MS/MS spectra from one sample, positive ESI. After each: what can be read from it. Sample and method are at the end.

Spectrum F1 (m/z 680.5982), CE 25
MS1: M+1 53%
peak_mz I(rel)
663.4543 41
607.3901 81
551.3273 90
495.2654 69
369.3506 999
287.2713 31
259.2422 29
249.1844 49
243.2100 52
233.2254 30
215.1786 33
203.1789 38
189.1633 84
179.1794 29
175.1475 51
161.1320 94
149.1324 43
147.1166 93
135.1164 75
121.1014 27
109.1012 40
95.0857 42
By mass alone: 161.1320 C12H17+, 147.1166 C11H15+, 135.1164 C10H15+. Candidate ion formulas, none certain: C45H78NO3+ (62% of fragment height). RT 897 s.

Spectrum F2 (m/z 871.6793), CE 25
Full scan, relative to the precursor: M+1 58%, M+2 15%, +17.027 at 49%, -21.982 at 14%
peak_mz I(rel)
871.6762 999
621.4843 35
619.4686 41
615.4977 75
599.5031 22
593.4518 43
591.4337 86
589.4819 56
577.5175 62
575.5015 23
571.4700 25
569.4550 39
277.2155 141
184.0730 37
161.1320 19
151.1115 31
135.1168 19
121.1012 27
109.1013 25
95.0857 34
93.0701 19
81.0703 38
Ion formula probably C55H92NaO6+. RT 897 s.
Fragment ions: 871.6762 C55H92NaO6+ (precursor); 621.4843 C39H66NaO4+; 619.4686 C39H64NaO4+; 575.5015 C35H68NaO4+; 571.4700 C35H64NaO4+; 184.0730 C9H12O4+•; 161.1320 C12H17+; 151.1115 C10H15O+; 135.1168 C10H15+; 121.1012 C9H13+; 109.1013 C8H13+; 95.0857 C7H11+; 93.0701 C7H9+; 81.0703 C6H9+

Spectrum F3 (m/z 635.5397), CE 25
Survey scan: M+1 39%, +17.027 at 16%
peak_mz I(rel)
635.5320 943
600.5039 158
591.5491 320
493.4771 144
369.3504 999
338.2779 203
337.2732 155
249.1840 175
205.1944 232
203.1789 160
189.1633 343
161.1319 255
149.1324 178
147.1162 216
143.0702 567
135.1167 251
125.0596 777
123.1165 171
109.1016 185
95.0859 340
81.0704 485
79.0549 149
Neutral losses: H2O + NH3 to 600.5039. By mass alone: 149.1324 C11H17+, 135.1167 C10H15+, 123.1165 C9H15+, 109.1016 C8H13+, 95.0859 C7H11+, 81.0704 C6H9+, 79.0549 C6H7+. RT 897 s.

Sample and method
Acquired on: Thermo Q Exactive Plus Orbitrap
Sample: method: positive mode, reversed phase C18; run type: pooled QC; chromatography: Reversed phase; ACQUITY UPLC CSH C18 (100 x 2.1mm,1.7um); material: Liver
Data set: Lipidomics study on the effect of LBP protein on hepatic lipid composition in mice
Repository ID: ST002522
